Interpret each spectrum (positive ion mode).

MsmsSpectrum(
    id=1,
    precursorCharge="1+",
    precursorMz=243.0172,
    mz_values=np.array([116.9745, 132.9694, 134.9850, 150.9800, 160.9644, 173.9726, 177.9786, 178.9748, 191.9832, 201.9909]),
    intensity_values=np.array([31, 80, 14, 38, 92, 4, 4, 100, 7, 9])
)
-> Likely inorganic or metal-containing ion. tR 10.5 min.

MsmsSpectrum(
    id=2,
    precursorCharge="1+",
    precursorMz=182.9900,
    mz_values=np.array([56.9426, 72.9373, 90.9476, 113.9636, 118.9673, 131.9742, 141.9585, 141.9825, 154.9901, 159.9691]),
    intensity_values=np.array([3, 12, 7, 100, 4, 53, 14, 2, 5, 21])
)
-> Likely inorganic or metal-containing ion. tR 10.6 min.

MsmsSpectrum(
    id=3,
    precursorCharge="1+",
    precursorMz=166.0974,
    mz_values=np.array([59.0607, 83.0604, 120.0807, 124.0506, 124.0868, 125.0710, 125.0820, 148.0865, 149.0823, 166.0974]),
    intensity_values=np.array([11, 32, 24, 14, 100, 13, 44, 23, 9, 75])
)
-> C8H12N3O+; most likely C8H11N3O as [M+H]+. No structure assigned. tR 10.6 min.
Fragment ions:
59.0607 = C2H7N2+
83.0604 = C4H7N2+
124.0506 = C5H6N3O+
124.0868 = C6H10N3+
125.0710 = C6H9N2O+
148.0865 = C8H10N3+
166.0974 = C8H12N3O+ (precursor)
Structure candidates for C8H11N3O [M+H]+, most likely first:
N-(2,5-dimethylpyrimidin-4-yl)acetamide, CC(=O)Nc1nc(C)ncc1C (in silico) 0.09
CC(=O)Nc1cnc(C)nc1C (in silico) 0.04
CC(=O)Nc1nc(C)cnc1C (in silico) 0.04
something else 0.83

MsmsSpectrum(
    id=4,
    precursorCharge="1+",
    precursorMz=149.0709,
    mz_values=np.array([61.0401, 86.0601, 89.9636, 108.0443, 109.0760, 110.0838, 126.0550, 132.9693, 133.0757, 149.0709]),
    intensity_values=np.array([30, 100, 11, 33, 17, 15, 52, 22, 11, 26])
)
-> Best ion formula, uncertain: C8H9N2O+. tR 10.6 min.

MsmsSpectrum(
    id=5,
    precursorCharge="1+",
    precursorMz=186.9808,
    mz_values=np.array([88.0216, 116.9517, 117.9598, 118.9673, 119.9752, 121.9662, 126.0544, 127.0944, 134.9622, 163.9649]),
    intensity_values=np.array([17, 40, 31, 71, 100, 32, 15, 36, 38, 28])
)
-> Likely inorganic or metal-containing ion. tR 10.7 min.

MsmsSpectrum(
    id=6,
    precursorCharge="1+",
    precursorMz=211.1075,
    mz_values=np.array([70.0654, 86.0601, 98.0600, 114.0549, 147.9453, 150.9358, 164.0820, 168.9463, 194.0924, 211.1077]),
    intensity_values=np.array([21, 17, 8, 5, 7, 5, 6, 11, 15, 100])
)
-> C10H15N2O3+; most likely C10H14N2O3 as [M+H]+. No structure assigned. Likely class: Carboxylic acids and derivatives. This scan alone may not settle the call. tR 10.7 min.
Fragment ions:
70.0654 = C4H8N+
86.0601 = C4H8NO+
98.0600 = C5H8NO+
114.0549 = C5H8NO2+
211.1077 = C10H15N2O3+ (precursor)
Structure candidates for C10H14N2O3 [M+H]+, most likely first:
Cyclic-Pro-hyp, O=C1C2CC(O)CN2C(=O)C2CCCN12 0.44
something else 0.56

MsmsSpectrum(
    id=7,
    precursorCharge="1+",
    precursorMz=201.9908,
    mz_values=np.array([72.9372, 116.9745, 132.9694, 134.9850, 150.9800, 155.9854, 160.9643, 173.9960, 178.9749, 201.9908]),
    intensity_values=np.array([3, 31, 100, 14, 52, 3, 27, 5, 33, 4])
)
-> Likely inorganic or metal-containing ion. tR 10.7 min.

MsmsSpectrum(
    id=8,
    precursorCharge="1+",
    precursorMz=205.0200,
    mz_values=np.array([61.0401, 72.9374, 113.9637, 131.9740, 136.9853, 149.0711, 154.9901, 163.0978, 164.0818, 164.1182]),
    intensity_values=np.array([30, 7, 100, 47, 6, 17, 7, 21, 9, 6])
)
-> Reads as iron adduct ion (FeC4H13N4S+). tR 10.7 min.

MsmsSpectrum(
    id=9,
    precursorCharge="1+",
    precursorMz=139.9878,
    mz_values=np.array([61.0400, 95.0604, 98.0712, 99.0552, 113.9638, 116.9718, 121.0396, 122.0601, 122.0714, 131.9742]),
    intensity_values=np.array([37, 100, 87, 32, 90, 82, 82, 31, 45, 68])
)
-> No confident match or formula. tR 10.7 min.

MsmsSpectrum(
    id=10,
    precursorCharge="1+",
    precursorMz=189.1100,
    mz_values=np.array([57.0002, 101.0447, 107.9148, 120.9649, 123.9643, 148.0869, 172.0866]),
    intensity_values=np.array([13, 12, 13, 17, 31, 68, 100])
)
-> Unknown. tR 10.8 min.

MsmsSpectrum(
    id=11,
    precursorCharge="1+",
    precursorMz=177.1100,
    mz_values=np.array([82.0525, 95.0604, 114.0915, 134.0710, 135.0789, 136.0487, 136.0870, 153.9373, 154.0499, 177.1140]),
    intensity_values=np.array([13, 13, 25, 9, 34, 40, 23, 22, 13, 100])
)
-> Low-mass fragments fit 95.0604 C5H7N2+. tR 10.8 min.

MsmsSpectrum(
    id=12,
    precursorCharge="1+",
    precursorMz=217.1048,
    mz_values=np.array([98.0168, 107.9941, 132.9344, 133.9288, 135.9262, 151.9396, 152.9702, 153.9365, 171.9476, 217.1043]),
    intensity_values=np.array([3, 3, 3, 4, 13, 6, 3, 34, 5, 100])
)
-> Likely inorganic or metal-containing ion. tR 10.8 min.

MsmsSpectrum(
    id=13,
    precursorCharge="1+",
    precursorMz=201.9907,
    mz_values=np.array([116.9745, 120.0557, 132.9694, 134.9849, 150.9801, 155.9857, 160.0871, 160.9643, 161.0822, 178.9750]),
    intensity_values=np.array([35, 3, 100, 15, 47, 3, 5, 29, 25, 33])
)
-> Likely inorganic or metal-containing ion. tR 10.9 min.

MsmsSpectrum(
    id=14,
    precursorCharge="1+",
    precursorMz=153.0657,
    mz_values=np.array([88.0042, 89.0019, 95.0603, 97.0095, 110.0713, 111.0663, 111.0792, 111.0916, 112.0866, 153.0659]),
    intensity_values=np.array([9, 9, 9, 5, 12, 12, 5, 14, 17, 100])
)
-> Best ion formula, uncertain: C7H9N2O2+. tR 11.0 min.

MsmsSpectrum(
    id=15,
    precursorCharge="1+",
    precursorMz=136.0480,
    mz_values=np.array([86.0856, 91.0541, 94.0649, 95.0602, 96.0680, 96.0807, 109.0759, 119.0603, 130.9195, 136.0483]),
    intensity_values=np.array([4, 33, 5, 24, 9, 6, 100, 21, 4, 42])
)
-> Unknown. tR 11.0 min.

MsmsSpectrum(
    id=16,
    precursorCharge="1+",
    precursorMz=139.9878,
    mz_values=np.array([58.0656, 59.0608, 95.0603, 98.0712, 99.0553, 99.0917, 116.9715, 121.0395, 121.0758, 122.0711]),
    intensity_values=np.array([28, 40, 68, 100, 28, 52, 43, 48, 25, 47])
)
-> No annotation. tR 11.0 min.

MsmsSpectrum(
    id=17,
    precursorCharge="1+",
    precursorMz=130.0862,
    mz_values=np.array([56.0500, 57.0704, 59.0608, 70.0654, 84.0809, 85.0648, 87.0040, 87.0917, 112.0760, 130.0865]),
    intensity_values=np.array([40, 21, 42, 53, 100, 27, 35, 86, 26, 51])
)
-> C6H12NO2+; most likely C6H11NO2 as [M+H]+. No structure assigned. tR 11.0 min.
Fragment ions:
56.0500 = C3H6N+
57.0704 = C4H9+
70.0654 = C4H8N+
84.0809 = C5H10N+
85.0648 = C5H9O+
112.0760 = C6H10NO+
130.0865 = C6H12NO2+ (precursor)

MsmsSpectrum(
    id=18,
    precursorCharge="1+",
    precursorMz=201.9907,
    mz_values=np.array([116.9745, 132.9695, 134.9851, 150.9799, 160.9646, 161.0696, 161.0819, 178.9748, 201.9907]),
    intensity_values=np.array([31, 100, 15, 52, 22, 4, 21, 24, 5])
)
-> Likely inorganic or metal-containing ion. tR 11.2 min.

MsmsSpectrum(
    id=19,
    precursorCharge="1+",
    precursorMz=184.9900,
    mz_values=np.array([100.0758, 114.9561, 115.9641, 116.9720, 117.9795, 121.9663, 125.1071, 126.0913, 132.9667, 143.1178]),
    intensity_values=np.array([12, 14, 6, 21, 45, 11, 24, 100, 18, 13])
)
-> Likely inorganic or metal-containing ion. tR 11.2 min.

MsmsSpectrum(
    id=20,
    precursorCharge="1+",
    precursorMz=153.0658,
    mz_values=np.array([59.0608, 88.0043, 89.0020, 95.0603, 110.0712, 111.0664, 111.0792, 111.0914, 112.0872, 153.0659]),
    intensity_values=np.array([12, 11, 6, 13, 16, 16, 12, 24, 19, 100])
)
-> Best ion formula, uncertain: C7H9N2O2+. tR 11.2 min.

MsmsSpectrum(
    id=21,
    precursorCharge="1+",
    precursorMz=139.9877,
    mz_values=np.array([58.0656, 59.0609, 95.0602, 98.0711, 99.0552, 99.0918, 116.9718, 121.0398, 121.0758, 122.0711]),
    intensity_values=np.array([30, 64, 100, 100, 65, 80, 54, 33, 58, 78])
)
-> Not annotated. tR 11.3 min.

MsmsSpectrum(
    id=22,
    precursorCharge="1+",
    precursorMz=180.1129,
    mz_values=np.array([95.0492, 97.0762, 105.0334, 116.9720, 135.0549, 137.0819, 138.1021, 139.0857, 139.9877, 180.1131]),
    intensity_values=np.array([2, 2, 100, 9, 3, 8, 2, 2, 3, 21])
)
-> C9H14N3O+; most likely C9H13N3O as [M+H]+. No structure assigned. tR 11.3 min.
Fragment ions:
105.0334 = C7H5O+
180.1131 = C9H14N3O+ (precursor)

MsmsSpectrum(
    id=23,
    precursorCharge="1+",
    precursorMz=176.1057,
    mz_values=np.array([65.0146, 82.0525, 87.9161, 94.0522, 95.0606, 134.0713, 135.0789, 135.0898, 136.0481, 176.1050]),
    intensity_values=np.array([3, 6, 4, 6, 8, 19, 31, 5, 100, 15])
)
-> Low-mass fragments fit 134.0713 C7H8N3+. tR 11.4 min.

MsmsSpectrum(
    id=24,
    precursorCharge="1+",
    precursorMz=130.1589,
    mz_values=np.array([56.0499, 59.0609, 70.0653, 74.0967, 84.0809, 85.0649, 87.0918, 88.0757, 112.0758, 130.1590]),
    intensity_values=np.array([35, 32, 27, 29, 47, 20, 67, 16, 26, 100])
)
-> Ion formula C8H20N+; adduct and structure open. tR 11.4 min.

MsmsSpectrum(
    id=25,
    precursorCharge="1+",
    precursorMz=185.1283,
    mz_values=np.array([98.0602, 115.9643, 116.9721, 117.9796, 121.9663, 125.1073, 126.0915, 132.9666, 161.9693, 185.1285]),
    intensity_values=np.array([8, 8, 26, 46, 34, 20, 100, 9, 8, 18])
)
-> [M+H]+ of C9H16N2O2; a weak lead is N-[3-(2-oxopyrrolidin-1-yl)propyl]acetamide, CC(=O)NCCCN1CCCC1=O or something close to it. Likely class: Pyrrolidines. tR 11.5 min.
Fragment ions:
98.0602 = C5H8NO+
125.1073 = C7H13N2+
126.0915 = C7H12NO+
185.1285 = C9H17N2O2+ (precursor)
Structure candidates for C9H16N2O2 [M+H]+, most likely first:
N-[3-(2-oxopyrrolidin-1-yl)propyl]acetamide, CC(=O)NCCCN1CCCC1=O 0.40
something else 0.60

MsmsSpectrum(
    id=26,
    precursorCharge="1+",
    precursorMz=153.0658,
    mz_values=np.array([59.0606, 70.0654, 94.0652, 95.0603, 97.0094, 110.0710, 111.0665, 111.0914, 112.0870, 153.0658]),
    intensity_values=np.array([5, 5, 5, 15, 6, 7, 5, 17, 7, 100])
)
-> Best ion formula, uncertain: C7H9N2O2+. This spectrum alone may not be enough to confirm it. tR 11.5 min.

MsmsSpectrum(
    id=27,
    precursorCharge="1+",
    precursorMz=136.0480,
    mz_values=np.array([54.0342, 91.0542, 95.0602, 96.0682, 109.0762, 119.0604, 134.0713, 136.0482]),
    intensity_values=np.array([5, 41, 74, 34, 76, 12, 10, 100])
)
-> Low-mass fragments fit 54.0342 C3H4N+. tR 11.5 min.

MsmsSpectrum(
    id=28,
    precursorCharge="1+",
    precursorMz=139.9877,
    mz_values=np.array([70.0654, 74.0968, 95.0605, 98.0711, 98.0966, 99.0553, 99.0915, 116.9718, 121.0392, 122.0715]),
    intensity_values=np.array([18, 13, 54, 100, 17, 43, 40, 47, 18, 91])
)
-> Unassigned. tR 11.5 min.

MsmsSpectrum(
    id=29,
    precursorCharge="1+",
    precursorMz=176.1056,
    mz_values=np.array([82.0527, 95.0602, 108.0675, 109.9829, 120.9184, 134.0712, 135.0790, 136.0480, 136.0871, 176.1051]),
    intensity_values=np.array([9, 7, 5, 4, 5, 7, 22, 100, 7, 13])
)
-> Low-mass fragments fit 134.0712 C7H8N3+. tR 11.6 min.

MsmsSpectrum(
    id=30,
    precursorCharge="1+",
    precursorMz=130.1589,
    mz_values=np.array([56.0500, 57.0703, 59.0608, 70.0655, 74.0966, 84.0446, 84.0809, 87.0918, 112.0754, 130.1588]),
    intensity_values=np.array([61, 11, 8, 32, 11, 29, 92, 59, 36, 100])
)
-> Ion formula C8H20N+; adduct and structure open. tR 11.7 min.

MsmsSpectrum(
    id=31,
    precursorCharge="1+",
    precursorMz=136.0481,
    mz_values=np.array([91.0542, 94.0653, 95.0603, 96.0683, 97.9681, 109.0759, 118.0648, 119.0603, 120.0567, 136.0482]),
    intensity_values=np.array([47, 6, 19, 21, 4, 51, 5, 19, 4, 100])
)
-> No confident match or formula. tR 11.8 min.

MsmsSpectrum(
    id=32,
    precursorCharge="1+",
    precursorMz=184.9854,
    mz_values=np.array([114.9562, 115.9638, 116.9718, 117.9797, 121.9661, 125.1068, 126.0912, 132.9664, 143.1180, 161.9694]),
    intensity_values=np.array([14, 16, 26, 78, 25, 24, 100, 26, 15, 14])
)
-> Likely inorganic or metal-containing ion. tR 11.8 min.

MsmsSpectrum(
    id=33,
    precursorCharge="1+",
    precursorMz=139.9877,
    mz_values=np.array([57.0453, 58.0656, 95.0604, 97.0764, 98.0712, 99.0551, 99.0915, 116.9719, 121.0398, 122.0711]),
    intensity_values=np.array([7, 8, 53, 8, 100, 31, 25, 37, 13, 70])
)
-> No confident match or formula. tR 11.8 min.

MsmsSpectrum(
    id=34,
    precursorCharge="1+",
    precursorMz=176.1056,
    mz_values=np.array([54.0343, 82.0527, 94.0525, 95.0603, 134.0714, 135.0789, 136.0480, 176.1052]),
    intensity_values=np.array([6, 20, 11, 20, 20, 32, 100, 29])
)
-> Low-mass fragments fit 134.0714 C7H8N3+, 54.0343 C3H4N+. tR 11.9 min.

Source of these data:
MS platform: Q Exactive
Run details: method: C18 RP-UHPLC positive mode, Q Exactive; run type: blank
Project: SEED Grants - - Urine
Tags: GNPS, Urine, SEED Grants, Metabolomics
Accession: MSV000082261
